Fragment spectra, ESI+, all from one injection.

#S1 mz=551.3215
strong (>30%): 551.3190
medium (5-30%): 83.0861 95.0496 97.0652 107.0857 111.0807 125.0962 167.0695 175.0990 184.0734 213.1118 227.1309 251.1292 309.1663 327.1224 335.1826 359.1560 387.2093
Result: By mass alone: 111.0807 C7H11O+, 107.0857 C8H11+, 97.0652 C6H9O+, 95.0496 C6H7O+, 83.0861 C6H11+. Retention time: 4.1 min.

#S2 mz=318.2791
strong (>30%): 91.0547 [C7H7+] 226.2163 [C14H28NO+ loss of C7H8] 318.2788 [precursor]
medium (5-30%): 227.2195 274.2162 [C18H28NO+ loss of C3H8]
weak (<5%): 81.0704 [C6H9+] 83.0862 [C6H11+] 92.0580 93.0704 95.0859 [C7H11+] 99.0445 99.0809 107.0857 [C8H11+] 111.0807 120.0810 [C8H10N+] 125.0961 228.2322 [C14H30NO+ loss of C7H6] 256.2058
Result: Likely formula C21H36NO ([M]+, ion C21H36NO+). Class: Benzene and substituted derivatives. Retention time: 4.2 min.
Structure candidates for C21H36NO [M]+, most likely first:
- CC(=O)CCCCCCCCCC[N+](C)(C)Cc1ccccc1 (in silico), p=0.20
- benzyl-dodecanoyl-dimethylazanium, CCCCCCCCCCCC(=O)[N+](C)(C)Cc1ccccc1, p=0.03
- something else, p=0.77

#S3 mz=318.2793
strong (>30%): 91.0547 [C7H7+] 318.2788 [precursor]
medium (5-30%): 87.0446 115.0392 135.1168 [C10H15+] 153.1274 [C10H17O+] 171.1378 226.2163 [C14H28NO+ loss of C7H8] 227.2195 228.2320 [C14H30NO+ loss of C7H6]
weak (<5%): 81.0705 [C6H9+] 92.0582 93.0702 [C7H9+] 95.0859 [C7H11+] 97.0650 [C6H9O+] 107.0494 [C7H7O+] 107.0858 [C8H11+] 109.1014 [C8H13+]
Result: Likely formula C21H36NO ([M]+, ion C21H36NO+). Class: Benzene and substituted derivatives. Retention time: 4.1 min.
Structure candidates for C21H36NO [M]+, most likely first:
- CC(=O)CCCCCCCCCC[N+](C)(C)Cc1ccccc1 (in silico), p=0.20
- benzyl-dodecanoyl-dimethylazanium, CCCCCCCCCCCC(=O)[N+](C)(C)Cc1ccccc1, p=0.03
- something else, p=0.77

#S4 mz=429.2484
strong (>30%): 97.1016 [C7H13+] 121.1013 [C9H13+] 125.0962 133.0648 [C9H9O+] 139.1117 [C9H15O+] 295.2264 [C18H31O3+] 377.2686 429.2464 [precursor]
medium (5-30%): 81.0704 [C6H9+] 83.0861 [C6H11+] 93.0703 [C7H9+] 95.0859 [C7H11+] 107.0859 [C8H11+] 127.1118 [C8H15O+] 189.1144 203.1276 [C10H19O4+] 227.1270 [C12H19O4+] 395.2800
Result: Ion formula C22H37O8+; adduct and structure open. This scan alone may not settle the call. Retention time: 4.2 min.

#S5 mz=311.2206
strong (>30%): 81.0704 [C6H9+] 95.0859 [C7H11+] 99.0808 [C6H11O+] 107.0858 [C8H11+] 109.1015 [C8H13+] 123.0806 125.0962 139.1117 [C9H15O+] 151.1117 [C10H15O+] 155.1065 [C9H15O2+] 166.9562 275.2003 [C18H27O2+ loss of 2 H2O] 293.2105 [C18H29O3+ loss of H2O]
medium (5-30%): 93.0703 [C7H9+] 119.0857 [C9H11+] 127.1118 [C8H15O+] 137.0960 [C9H13O+] 294.2137
Result: Best ion formula, uncertain: C18H31O4+. Retention time: 4.2 min.

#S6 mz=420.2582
strong (>30%): 95.0860 [C7H11+] 125.0962 189.1120 [C9H17O4+] 213.1120 [C11H17O4+] 215.1277 [C11H19O4+] 227.1275 [C12H19O4+] 245.1380 [C12H21O5+] 385.2218 [C20H33O7+ loss of H2O + NH3]
medium (5-30%): 81.0705 [C6H9+] 83.0860 [C6H11+] 97.1016 [C7H13+] 107.0859 [C8H11+] 109.1015 [C8H13+] 111.0807 [C7H11O+] 175.0965 [C8H15O4+] 229.1434 [C12H21O4+] 231.1225 [C11H19O5+] 386.2261
Result: Best ion formula, uncertain: C20H38NO8+. Retention time: 4.1 min.

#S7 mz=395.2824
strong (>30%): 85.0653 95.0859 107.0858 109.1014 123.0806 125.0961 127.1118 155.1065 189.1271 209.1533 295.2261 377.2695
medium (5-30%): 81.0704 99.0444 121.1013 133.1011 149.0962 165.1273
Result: By mass alone: 149.0962 C10H13O+, 133.1011 C10H13+, 127.1118 C8H15O+, 121.1013 C9H13+, 109.1014 C8H13+, 107.0858 C8H11+, 99.0444 C5H7O2+, 95.0859 C7H11+, 85.0653 C5H9O+, 81.0704 C6H9+. Formula candidates: C20H43O5S+ 0.19; C22H40N2O2P+ 0.10. Retention time: 4.2 min.

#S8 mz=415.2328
strong (>30%): 93.0704 [C7H9+] 97.1016 [C7H13+] 99.0444 [C5H7O2+] 125.0962 167.0703 [C9H11O3+] 181.0493 [C9H9O4+] 189.1119 [C9H17O4+] 191.0701 [C11H11O3+]
medium (5-30%): 81.0705 [C6H9+] 83.0861 [C6H11+] 95.0860 [C7H11+] 107.0860 [C8H11+] 109.0653 [C7H9O+] 109.1014 [C8H13+] 111.0808 [C7H11O+] 173.0598 [C11H9O2+] 209.1201 227.1313
Result: Best ion formula, uncertain: C21H35O8+. Possibly formed in the source. Retention time: 4.1 min.

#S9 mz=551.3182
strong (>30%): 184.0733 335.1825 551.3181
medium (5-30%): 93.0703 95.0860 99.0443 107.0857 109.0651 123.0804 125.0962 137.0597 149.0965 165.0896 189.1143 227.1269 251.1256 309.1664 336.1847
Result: By mass alone: 149.0965 C10H13O+, 109.0651 C7H9O+, 107.0857 C8H11+, 99.0443 C5H7O2+, 95.0860 C7H11+, 93.0703 C7H9+. Retention time: 4.2 min.

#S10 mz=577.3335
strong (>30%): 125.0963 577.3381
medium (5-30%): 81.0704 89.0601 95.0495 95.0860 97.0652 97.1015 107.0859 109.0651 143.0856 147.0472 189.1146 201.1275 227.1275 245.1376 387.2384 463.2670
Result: By mass alone: 143.0856 C11H11+, 109.0651 C7H9O+, 107.0859 C8H11+, 97.1015 C7H13+, 97.0652 C6H9O+, 95.0860 C7H11+, 95.0495 C6H7O+, 89.0601 C4H9O2+, 81.0704 C6H9+. Commonly read as 89.0601 (polyethylene glycol unit), though other structures fit. Retention time: 4.2 min.

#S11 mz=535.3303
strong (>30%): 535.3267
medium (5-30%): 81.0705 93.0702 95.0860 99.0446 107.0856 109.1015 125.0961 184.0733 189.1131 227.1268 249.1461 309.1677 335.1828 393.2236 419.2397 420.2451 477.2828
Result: By mass alone: 109.1015 C8H13+, 107.0856 C8H11+, 99.0446 C5H7O2+, 95.0860 C7H11+, 93.0702 C7H9+, 81.0705 C6H9+. Retention time: 4.2 min.

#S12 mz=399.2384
strong (>30%): 83.0861 [C6H11+] 97.1016 [C7H13+] 107.0859 [C8H11+] 109.1015 [C8H13+] 125.0963 189.1121 [C9H17O4+] 227.1275 [C12H19O4+] 399.2379 [precursor]
medium (5-30%): 81.0705 [C6H9+] 93.0703 [C7H9+] 95.0859 [C7H11+] 99.0445 [C5H7O2+] 111.0808 [C7H11O+] 119.0858 [C9H11+] 123.0806 135.0806 [C9H11O+] 155.1087 173.1195
Result: Likely formula C21H34O7 ([M+H]+, ion C21H35O7+). Retention time: 4.2 min.

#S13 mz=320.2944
strong (>30%): 91.0547 [C7H7+] 274.2161 320.2943 [precursor]
medium (5-30%): 81.0705 [C6H9+] 92.0580 95.0860 [C7H11+] 120.0811 [C8H10N+] 212.2371 [C14H30N+] 228.2321 [C14H30NO+ loss of C7H8] 275.2203
weak (<5%): 93.0712 107.0858 [C8H11+] 109.1014 [C8H13+] 119.0859 [C9H11+] 123.0804 229.2353 256.2095 303.2000
Result: Likely formula C21H38NO ([M]+, ion C21H38NO+). Class: Benzene and substituted derivatives. Retention time: 4.2 min.
Structure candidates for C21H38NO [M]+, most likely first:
- benzyl-(2-hydroxydodecyl)-dimethylazanium, CCCCCCCCCCC(O)C[N+](C)(C)Cc1ccccc1, p=0.41
- something else, p=0.59

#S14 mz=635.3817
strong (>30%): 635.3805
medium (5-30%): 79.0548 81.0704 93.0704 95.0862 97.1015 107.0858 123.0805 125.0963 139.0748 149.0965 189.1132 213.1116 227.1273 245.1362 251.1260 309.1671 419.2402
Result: By mass alone: 149.0965 C10H13O+, 107.0858 C8H11+, 97.1015 C7H13+, 95.0862 C7H11+, 93.0704 C7H9+, 81.0704 C6H9+, 79.0548 C6H7+. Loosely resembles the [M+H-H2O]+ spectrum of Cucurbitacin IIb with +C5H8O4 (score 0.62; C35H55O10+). Retention time: 4.1 min.

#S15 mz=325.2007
strong (>30%): 95.0859 [C7H11+] 99.0445 [C5H7O2+] 107.0859 [C8H11+] 167.1066 [C10H15O2+] 291.1946
medium (5-30%): 81.0704 [C6H9+] 93.0704 [C7H9+] 99.0808 [C6H11O+] 109.0662 109.1015 [C8H13+] 121.1014 [C9H13+] 123.0806 125.0962 133.1012 [C10H13+] 137.0598 [C8H9O2+] 149.0962 [C10H13O+] 307.1903 [C18H27O4+ loss of H2O] 325.2051
Result: A weak lead: FA 18:4;O3, C18H28O5, [M+H]+. Retention time: 4.1 min.

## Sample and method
Source given for the study: environmental samples
Acquired on: Q-Exactive
Preparation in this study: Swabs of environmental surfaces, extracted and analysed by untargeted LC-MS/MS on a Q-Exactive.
Setting: human habitat
Material: environmental swab
Dataset: MS Human Habitat Group 2
Accession: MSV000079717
